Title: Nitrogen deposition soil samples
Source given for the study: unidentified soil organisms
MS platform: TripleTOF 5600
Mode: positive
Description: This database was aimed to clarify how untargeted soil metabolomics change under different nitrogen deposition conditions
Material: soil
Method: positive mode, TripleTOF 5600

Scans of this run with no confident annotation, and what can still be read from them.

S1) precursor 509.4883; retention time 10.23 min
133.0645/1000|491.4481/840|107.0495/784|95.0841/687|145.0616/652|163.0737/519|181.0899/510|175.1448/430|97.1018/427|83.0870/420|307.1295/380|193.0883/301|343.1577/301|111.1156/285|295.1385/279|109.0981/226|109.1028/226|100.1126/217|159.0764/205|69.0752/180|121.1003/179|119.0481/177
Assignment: Fragments with one fitting formula: 111.1156 C8H15+, 100.1126 C6H14N+, 97.1018 C7H13+, 83.0870 C6H11+.

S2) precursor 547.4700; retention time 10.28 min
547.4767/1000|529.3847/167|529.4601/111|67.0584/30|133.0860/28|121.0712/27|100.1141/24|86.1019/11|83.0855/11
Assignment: Losses from the precursor: H2O to 529.4601. Fragments with one fitting formula: 83.0855 C6H11+.

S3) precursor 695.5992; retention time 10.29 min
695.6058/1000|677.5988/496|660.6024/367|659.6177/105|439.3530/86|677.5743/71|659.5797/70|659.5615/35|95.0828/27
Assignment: Losses from the precursor: HCl to 659.6177, 2 H2O to 659.5797.

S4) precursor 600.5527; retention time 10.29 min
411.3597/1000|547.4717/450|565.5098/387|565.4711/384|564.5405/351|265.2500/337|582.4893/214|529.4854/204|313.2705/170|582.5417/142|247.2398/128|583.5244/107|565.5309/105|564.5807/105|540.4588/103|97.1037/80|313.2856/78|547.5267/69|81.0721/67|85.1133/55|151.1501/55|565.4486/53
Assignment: Losses from the precursor: NH3 to 583.5244, H2O to 582.5417. Tentative formulas, best first: C38H70N3O2+ (score 0.19, explains 63%).

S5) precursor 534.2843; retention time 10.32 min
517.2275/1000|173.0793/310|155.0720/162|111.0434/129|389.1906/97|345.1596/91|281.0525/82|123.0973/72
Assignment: Ion formula probably C32H40NO6+. Another ion of the same compound would help confirm this.

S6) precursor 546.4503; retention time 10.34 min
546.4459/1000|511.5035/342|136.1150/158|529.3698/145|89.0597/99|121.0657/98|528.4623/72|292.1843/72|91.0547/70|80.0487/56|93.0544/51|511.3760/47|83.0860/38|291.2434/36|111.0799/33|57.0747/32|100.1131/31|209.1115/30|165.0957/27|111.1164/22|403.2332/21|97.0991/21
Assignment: Fragments with one fitting formula: 111.1164 C8H15+, 100.1131 C6H14N+, 93.0544 C3H9O3+, 91.0547 C7H7+, 89.0597 C4H9O2+, 83.0860 C6H11+.

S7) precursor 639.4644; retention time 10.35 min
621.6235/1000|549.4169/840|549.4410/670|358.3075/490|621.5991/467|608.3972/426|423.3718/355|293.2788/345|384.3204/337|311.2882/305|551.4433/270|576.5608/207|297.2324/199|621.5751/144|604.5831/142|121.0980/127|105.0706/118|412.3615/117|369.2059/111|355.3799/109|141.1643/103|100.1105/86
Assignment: Fragments with one fitting formula: 141.1643 C10H21+, 100.1105 C6H14N+.

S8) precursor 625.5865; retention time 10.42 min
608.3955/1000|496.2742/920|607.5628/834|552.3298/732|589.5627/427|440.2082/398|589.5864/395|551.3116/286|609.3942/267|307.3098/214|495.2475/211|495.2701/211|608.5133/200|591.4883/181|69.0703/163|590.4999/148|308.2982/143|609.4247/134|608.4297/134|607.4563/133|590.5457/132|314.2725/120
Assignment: Losses from the precursor: H2O + NH3 to 590.5457, 2 H2O to 589.5627. Fragments with one fitting formula: 69.0703 C5H9+.

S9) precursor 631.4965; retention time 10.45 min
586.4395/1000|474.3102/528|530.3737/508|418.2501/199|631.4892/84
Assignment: Ion formula probably C37H68NaO6+. Another ion of the same compound would help confirm this. Some main peaks are unassigned, so the spectrum may be mixed.

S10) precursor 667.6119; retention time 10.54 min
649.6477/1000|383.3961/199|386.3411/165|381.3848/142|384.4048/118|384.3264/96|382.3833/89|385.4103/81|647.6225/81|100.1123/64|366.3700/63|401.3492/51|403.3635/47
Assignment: Ion formula probably C44H79N2O2+. A better scan would help confirm this.

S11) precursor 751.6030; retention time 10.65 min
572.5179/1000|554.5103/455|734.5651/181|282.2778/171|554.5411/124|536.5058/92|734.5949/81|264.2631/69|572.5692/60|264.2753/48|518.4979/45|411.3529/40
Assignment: Probably HexCer 34:0;O4, C40H79NO10, as [M+NH4]+. Confidence 0.85.
Peak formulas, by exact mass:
  554.5103: C34H68NO4+
  282.2778: C18H36NO+

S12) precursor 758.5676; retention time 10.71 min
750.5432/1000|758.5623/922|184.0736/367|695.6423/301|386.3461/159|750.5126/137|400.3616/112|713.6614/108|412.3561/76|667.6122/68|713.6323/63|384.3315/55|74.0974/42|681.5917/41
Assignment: Ion formula C42H81NO8P+; adduct and structure open. Some main peaks are unassigned, so the spectrum may be mixed.

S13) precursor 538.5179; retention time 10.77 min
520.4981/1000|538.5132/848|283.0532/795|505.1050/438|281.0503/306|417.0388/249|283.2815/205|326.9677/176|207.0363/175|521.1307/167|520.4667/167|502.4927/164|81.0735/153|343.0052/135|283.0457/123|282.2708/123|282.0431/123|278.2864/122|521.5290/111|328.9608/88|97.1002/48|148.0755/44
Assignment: Ion formula C34H68NO3+; adduct and structure open. Another ion of the same compound would help confirm this. Some main peaks are unassigned, so the spectrum may be mixed.

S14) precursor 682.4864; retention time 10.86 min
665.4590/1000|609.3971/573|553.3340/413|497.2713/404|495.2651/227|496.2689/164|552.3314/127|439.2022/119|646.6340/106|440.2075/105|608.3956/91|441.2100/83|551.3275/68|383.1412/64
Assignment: Ion formula probably C42H67NO4P+. What was isolated is the M+2 isotope of that ion. Confidence 0.80.

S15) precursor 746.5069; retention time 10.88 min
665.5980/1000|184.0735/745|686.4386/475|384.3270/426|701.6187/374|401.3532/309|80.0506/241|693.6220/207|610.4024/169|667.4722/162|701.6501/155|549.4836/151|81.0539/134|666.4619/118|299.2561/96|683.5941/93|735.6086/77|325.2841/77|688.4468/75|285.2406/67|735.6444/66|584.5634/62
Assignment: Fragments with one fitting formula: 80.0506 C5H6N+.
